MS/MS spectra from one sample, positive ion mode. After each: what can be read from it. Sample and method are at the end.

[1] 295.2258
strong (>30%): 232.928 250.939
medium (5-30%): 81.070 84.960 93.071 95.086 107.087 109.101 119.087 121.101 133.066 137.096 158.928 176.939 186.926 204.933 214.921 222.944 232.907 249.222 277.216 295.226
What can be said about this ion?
Ion formula probably C18H31O3+. Much of the strong signal is not assigned to this ion. Eluted at 265 s.

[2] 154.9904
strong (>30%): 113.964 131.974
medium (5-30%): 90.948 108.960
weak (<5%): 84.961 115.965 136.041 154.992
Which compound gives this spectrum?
Reads as inorganic or metal-containing ion. Eluted at 268 s.

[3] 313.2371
strong (>30%): 81.070 [C6H9+] 93.070 [C7H9+] 95.086 [C7H11+] 109.101 [C8H13+] 121.103 137.096 [C9H13O+] 248.905 277.215 [C18H29O2+ (loss of 2 H2O)] 283.096 295.226 [C18H31O3+ (loss of H2O)]
medium (5-30%): 79.055 [C6H7+] 84.961 97.102 [C7H13+] 125.098 133.103 135.118 139.112 [C9H15O+] 181.125 192.913 249.225 266.915 296.235
Best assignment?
C18H33O4+; most likely C18H32O4 as [M+H]+. No structure assigned. Eluted at 268 s.

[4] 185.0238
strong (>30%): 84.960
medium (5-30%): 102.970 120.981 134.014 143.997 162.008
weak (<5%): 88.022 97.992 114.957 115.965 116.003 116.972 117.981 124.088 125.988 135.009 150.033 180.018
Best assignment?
Probably not a sample metabolite as such: calcium adduct ion, CaC5H9N2O3+. Eluted at 268 s.

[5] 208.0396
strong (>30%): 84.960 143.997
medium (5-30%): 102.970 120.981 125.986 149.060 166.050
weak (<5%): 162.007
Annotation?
Probably not a sample metabolite as such: calcium adduct ion, CaC7H10N3O2+. Eluted at 269 s.

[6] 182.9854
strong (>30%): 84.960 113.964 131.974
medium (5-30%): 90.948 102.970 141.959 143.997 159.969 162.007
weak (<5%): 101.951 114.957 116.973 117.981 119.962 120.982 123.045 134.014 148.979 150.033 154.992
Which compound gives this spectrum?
Reads as inorganic or metal-containing ion. Eluted at 269 s.

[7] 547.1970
strong (>30%): 147.044 [C9H7O2+] 383.149 [C22H23O6+]
medium (5-30%): 107.049 [C7H7O+] 119.049 [C8H7O+] 148.047 167.071 [C9H11O3+] 229.086 [C14H13O3+] 231.102 [C14H15O3+] 291.101 [C19H15O3+] 351.123 [C21H19O5+] 368.126 384.152
weak (<5%): 91.054 [C7H7+] 191.073 263.110 308.108 319.102 323.127 336.105 337.112 352.135 353.109
Which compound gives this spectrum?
C31H31O9+; most likely C31H30O9 as [M+H]+. No structure assigned. Eluted at 269 s.

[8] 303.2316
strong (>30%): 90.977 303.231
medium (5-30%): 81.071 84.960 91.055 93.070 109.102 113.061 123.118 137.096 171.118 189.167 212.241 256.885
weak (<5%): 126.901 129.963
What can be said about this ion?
Ion formula C20H31O2+; adduct and structure open. This scan alone may not settle the call. Eluted at 273 s.

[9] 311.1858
strong (>30%): 209.117 [C12H17O3+] 237.112 [C13H17O4+ (loss of C4H10O)]
medium (5-30%): 93.071 95.086 [C7H11+] 107.062 109.103 119.087 137.098 139.114 151.114 153.055 [C8H9O3+] 155.109 189.116 210.120 220.909 238.119 [C13H18O4+•] 248.900 255.123 [C13H19O5+ (loss of C4H8)] 266.911 275.205 293.179 293.216
What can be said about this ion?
Ion formula probably C17H27O5+. Eluted at 273 s.

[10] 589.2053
strong (>30%): 161.060 [C10H9O2+] 193.086 [C11H13O3+]
medium (5-30%): 105.070 [C8H9+] 133.065 [C9H9O+] 137.060 [C8H9O2+] 147.044 [C9H7O2+] 162.065 191.071 [C11H11O3+] 194.090 215.068 [C11H12NaO3+] 233.079 [C11H14NaO4+] 425.157 [C22H26NaO7+]
weak (<5%): 119.051 134.070 179.072 426.169 589.213
What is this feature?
Ion formula probably C31H34NaO10+. Eluted at 278 s.

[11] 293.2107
strong (>30%): 151.112 [C10H15O+] 277.216 293.210 [precursor]
medium (5-30%): 79.055 81.071 [C6H9+] 90.977 91.055 [C7H7+] 93.071 [C7H9+] 95.050 [C6H7O+] 95.086 [C7H11+] 99.080 [C6H11O+] 105.071 107.086 [C8H11+] 109.102 115.076 [C6H11O2+] 121.101 [C9H13+] 133.103 135.118 152.117 177.130 259.208 275.205
What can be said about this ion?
C18H29O3+; most likely C18H28O3 as [M+H]+. No structure assigned. Class: Fatty Acyls. This scan alone may not settle the call. Eluted at 279 s.

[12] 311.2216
strong (>30%): 95.086 [C7H11+] 99.081 [C6H11O+] 109.101 [C8H13+] 148.089 [C10H12O+•] 151.112 [C10H15O+] 155.107 [C9H15O2+] 189.116 248.901 266.911 293.210 [C18H29O3+ (loss of H2O)]
medium (5-30%): 84.961 93.071 [C7H9+] 119.087 123.082 133.103 137.098 174.902 192.913 195.141 247.208 275.204 294.220 [C18H30O3+•]
Best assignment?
Ion formula C18H31O4+; adduct and structure open. This scan alone may not settle the call. Eluted at 281 s.

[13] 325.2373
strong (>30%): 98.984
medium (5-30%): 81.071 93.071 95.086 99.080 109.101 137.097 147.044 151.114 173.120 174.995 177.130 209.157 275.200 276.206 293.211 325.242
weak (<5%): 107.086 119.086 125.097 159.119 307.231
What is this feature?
Ion formula C19H33O4+; adduct and structure open. This scan alone may not settle the call. Much of the strong signal is not assigned to this ion. Eluted at 281 s.

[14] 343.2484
strong (>30%): 99.081 [C6H11O+] 151.112 [C10H15O+] 195.138 [C12H19O2+] 293.211 [C18H29O3+ (loss of CH6O2)] 313.107
medium (5-30%): 81.071 [C6H9+] 93.071 [C7H9+] 95.085 [C7H11+] 99.045 [C5H7O2+] 109.101 [C8H13+] 119.087 125.098 131.051 137.097 155.109 173.119 177.130 191.073 275.200 [C18H27O2+ (loss of CH8O3)] 285.116 294.215 295.101
Annotation?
C19H35O5+; most likely C19H34O5 as [M+H]+. No structure assigned. This scan alone may not settle the call. Eluted at 282 s.

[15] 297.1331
strong (>30%): 133.065 [C9H9O+]
medium (5-30%): 134.068 204.934 232.928 250.939
weak (<5%): 84.960 95.087 105.071 129.056 132.045 151.077 176.941 186.926 214.920 222.947
Which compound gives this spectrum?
C15H21O6+; most likely C15H20O6 as [M+H]+. No structure assigned. Eluted at 284 s.

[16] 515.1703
strong (>30%): 147.044 [C9H7O2+] 351.123 [C21H19O5+]
medium (5-30%): 81.071 [C6H9+] 93.071 [C7H9+] 95.086 [C7H11+] 109.103 121.103 131.087 135.119 173.135 177.057 243.215 261.222 262.226 276.083 290.095 [C19H14O3+•] 291.102 [C19H15O3+] 318.092 319.096 [C20H15O4+] 336.104 337.112 352.126
Identity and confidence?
C30H27O8+; most likely C30H26O8 as [M+H]+. No structure assigned. Eluted at 286 s.

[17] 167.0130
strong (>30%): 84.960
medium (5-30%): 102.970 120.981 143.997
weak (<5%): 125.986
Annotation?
Reads as inorganic or metal-containing ion. Eluted at 288 s.

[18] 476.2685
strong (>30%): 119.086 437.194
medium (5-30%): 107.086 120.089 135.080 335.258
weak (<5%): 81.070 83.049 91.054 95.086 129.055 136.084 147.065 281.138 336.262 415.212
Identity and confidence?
Fragments with one fitting formula: 135.080 C9H11O+, 119.086 C9H11+, 107.086 C8H11+. No formula scored well. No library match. Eluted at 289 s.

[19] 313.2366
strong (>30%): 277.216 [C18H29O2+ (loss of 2 H2O)] 295.226 [C18H31O3+ (loss of H2O)]
medium (5-30%): 81.070 [C6H9+] 93.071 [C7H9+] 95.086 [C7H11+] 99.081 [C6H11O+] 109.101 [C8H13+] 123.118 151.112 [C10H15O+] 179.145 221.157 278.220 283.096 296.229
weak (<5%): 79.055 [C6H7+] 84.960 95.050 97.102 107.086 [C8H11+] 121.102 137.098 277.188
What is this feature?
C18H33O4+; most likely C18H32O4 as [M+H]+. No structure assigned. Eluted at 289 s.

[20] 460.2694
strong (>30%): 119.086 [C9H11+]
medium (5-30%): 107.086 [C8H11+] 120.089 135.080 [C9H11O+]
weak (<5%): 129.055 136.084 281.138 415.212
Annotation?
C26H38NO6+; most likely C26H34O6 as [M+NH4]+. No structure assigned. This scan alone may not settle the call. Eluted at 290 s.

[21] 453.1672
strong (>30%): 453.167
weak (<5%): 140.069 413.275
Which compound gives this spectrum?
Ion formula probably C24H30KO6+. This scan alone may not settle the call. Eluted at 291 s.

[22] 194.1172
strong (>30%): 95.049 [C6H7O+ (loss of C5H9NO)] 167.070 194.118 [precursor]
medium (5-30%): 113.964 121.028 [C7H5O2+ (loss of C4H11N)] 123.080 [C8H11O+ (loss of C3H5NO)] 135.044 [C8H7O2+ (loss of C3H9N)] 149.060 [C9H9O2+ (loss of C2H7N)] 150.055 [C8H8NO2+ (loss of C3H8)] 178.050
weak (<5%): 105.070 107.049 131.974 133.065 136.048 139.039 161.060 168.074
What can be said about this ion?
Ion formula C11H16NO2+; adduct and structure open. Eluted at 291 s.

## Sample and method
Organism or sample type: Zea mays
Acquired on: Q-Exactive
Preparation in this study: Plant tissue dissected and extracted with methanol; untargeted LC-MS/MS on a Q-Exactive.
Material: corn plant tissue
Extract: methanol
Treatment: untreated control
Title: Corn-Bacillus Interaction V
Repository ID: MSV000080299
